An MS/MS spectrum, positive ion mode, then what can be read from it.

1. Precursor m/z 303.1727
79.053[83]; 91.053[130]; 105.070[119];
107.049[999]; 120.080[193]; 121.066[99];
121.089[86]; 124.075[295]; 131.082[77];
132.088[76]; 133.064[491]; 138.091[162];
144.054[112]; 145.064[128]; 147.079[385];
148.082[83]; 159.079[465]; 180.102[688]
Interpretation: C17H23N2O3+; most likely C17H22N2O3 as [M+H]+. No structure assigned. This scan alone may not settle the call. tR 4.0 min.

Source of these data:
Source: Homo sapiens
Acquired on: maXis
Preparation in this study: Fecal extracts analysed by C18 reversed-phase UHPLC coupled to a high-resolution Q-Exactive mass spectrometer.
Clinical group: ulcerative colitis
Material: feces
Study: IBD Severity Part 2 Human Samples
Repository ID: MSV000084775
